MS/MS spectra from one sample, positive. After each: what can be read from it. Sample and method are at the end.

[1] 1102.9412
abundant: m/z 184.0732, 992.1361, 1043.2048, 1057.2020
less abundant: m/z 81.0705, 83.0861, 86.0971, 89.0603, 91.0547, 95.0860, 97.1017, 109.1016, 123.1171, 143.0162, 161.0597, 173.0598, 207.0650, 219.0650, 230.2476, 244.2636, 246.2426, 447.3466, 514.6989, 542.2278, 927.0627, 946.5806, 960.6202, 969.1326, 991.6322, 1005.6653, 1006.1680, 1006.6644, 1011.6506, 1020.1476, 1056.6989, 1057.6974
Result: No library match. Formula: undetermined. Small ions: 95.0860 C7H11+, 86.0971 C5H12N+, 81.0705 C6H9+. CE 25.

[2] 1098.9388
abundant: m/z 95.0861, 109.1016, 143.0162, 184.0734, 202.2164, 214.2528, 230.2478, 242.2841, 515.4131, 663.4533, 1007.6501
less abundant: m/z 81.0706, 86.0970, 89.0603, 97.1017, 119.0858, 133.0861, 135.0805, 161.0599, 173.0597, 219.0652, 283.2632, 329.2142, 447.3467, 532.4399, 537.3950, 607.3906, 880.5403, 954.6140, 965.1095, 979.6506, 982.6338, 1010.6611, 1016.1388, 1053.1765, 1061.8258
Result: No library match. Formula: undetermined. Small ions: 109.1016 C8H13+, 95.0861 C7H11+, 81.0706 C6H9+. CE 25.

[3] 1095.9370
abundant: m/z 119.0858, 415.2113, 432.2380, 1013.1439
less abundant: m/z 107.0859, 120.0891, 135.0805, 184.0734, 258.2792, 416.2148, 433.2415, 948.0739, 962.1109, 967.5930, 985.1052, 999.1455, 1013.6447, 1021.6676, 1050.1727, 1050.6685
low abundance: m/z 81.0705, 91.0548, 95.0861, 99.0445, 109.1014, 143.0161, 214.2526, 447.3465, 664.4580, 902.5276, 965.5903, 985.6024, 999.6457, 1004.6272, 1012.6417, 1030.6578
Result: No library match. Formula: undetermined. Small ions: 107.0859 C8H11+, 95.0861 C7H11+, 81.0705 C6H9+. CE 25.

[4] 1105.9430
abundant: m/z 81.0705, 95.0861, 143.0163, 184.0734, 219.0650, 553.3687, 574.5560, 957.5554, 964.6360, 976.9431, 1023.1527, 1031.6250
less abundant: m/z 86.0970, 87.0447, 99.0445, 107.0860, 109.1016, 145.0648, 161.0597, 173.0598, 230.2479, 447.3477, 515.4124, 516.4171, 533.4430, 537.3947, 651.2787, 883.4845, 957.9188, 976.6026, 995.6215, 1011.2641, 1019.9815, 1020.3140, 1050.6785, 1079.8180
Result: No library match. Formula: undetermined. Small ions: 99.0445 C5H7O2+, 95.0861 C7H11+, 81.0705 C6H9+. CE 25.

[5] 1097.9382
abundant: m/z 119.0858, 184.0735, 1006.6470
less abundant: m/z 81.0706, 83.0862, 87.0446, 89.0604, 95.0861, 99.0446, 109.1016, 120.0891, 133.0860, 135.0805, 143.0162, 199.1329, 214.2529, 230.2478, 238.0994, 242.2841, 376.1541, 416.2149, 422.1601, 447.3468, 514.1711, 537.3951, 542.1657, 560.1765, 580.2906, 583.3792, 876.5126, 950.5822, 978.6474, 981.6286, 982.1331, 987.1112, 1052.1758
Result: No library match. Formula: undetermined. Small ions: 95.0861 C7H11+, 89.0604 C4H9O2+, 81.0706 C6H9+. Possible markers: 89.0604 (polyethylene glycol unit). CE 25.

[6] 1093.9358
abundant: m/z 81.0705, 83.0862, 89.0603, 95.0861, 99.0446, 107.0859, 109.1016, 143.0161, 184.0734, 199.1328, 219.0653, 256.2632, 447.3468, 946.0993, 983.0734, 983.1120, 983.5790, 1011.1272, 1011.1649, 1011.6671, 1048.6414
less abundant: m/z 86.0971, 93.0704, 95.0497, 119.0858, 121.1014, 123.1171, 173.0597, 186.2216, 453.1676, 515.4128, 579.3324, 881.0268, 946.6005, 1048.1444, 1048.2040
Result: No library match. Formula: undetermined. Small ions: 109.1016 C8H13+, 95.0861 C7H11+, 81.0705 C6H9+. CE 25.

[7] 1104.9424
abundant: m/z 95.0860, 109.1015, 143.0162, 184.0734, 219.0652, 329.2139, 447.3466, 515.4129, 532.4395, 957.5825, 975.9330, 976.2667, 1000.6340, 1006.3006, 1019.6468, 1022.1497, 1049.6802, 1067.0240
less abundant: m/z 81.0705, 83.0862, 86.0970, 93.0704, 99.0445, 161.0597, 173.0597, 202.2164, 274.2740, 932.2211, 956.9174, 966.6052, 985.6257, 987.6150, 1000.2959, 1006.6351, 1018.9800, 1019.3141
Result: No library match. Formula: undetermined. Small ions: 109.1015 C8H13+, 99.0445 C5H7O2+, 95.0860 C7H11+. CE 25.

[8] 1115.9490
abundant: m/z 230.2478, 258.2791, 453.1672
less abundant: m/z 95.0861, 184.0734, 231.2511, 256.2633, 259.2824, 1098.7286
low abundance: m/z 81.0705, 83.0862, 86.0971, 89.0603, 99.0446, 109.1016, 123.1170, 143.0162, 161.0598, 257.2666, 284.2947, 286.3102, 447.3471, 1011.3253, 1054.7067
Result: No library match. Formula: undetermined. Small ions: 109.1016 C8H13+, 95.0861 C7H11+, 81.0705 C6H9+. CE 25.

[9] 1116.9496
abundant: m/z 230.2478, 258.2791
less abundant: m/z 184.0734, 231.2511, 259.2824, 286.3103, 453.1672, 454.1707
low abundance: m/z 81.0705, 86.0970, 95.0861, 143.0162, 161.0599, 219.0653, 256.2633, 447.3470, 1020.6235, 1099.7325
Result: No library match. Formula: undetermined. Small ions: 95.0861 C7H11+, 81.0705 C6H9+. CE 25.

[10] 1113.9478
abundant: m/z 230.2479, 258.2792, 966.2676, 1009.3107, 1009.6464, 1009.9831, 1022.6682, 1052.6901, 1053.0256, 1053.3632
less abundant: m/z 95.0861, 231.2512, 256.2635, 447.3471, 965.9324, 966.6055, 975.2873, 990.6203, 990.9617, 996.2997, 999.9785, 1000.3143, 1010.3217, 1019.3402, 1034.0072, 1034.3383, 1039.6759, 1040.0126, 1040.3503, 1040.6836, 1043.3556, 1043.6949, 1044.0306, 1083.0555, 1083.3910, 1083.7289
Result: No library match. Formula: undetermined. Small ions: 95.0861 C7H11+. CE 25.

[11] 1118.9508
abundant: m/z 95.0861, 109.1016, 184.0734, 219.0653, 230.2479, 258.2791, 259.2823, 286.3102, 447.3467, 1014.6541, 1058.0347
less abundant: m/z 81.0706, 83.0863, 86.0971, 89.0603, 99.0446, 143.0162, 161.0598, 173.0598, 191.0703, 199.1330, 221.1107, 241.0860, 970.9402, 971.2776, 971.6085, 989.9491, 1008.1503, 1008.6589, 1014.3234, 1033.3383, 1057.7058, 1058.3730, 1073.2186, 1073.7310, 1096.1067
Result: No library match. Formula: undetermined. Small ions: 109.1016 C8H13+, 95.0861 C7H11+, 81.0706 C6H9+. CE 25.

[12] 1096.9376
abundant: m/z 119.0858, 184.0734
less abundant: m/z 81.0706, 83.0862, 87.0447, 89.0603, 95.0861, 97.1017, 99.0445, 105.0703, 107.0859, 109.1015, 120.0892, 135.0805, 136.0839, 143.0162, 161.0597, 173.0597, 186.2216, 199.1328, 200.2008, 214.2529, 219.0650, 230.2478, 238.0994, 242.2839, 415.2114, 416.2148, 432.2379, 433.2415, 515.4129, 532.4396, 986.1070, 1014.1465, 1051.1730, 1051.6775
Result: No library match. Formula: undetermined. Small ions: 109.1015 C8H13+, 95.0861 C7H11+, 89.0603 C4H9O2+. Possible markers: 89.0603 (polyethylene glycol unit). CE 25.

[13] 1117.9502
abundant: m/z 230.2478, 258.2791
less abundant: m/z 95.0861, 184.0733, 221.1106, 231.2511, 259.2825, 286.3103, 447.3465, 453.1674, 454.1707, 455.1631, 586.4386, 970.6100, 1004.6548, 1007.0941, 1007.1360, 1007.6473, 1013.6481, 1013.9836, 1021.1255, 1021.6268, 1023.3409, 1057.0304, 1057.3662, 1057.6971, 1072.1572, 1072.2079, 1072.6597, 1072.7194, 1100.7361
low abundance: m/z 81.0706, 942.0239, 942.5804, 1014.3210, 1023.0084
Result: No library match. Formula: undetermined. Small ions: 95.0861 C7H11+, 81.0706 C6H9+. CE 25.

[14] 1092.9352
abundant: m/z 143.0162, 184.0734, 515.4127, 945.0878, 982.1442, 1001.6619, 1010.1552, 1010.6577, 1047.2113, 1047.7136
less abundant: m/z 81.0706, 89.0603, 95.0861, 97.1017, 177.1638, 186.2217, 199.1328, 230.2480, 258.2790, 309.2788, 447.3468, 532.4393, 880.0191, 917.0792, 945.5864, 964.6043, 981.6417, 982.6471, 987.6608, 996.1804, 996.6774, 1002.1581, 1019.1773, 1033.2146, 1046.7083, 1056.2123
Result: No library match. Formula: undetermined. Small ions: 95.0861 C7H11+, 89.0603 C4H9O2+, 81.0706 C6H9+. CE 25.

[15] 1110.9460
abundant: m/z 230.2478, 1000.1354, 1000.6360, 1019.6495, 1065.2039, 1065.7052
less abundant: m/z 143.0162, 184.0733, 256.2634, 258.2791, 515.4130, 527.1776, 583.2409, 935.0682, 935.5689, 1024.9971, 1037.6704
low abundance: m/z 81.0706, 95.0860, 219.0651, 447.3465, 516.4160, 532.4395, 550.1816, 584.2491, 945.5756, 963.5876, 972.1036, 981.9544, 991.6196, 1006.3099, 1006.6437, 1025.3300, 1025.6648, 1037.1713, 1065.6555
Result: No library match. Formula: undetermined. Small ions: 95.0860 C7H11+, 81.0706 C6H9+. CE 25.

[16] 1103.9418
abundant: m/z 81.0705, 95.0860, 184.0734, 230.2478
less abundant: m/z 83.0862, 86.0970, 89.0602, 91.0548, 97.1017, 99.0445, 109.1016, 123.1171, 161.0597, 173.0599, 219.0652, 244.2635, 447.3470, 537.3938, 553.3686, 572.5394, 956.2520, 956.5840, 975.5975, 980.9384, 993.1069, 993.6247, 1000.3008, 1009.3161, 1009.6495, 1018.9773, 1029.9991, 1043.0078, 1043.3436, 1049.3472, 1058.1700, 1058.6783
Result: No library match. Formula: undetermined. Small ions: 95.0860 C7H11+, 86.0970 C5H12N+, 81.0705 C6H9+. CE 25.

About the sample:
Source: Mus musculus
Instrument: Thermo Q Exactive Plus Orbitrap
Study design: Mice were orally gavaged weekly for 12 weeks with 50 nm nanoplastic or 500 nm microplastic polystyrene particles, or PBS as control. Liver lipidomics was used to assess changes in hepatic lipid metabolism after particle ingestion.
Preparation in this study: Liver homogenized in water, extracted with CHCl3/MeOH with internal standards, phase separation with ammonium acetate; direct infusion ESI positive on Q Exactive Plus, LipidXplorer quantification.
Treatment: 50 nm polystyrene nanoplastic
Time: 12 weeks
Material: liver
Dose: 100 mg/kg body weight weekly
Project: Investigation of Hepatic Lipid Alterations Following and Nanoplastic-Ingestion
Repository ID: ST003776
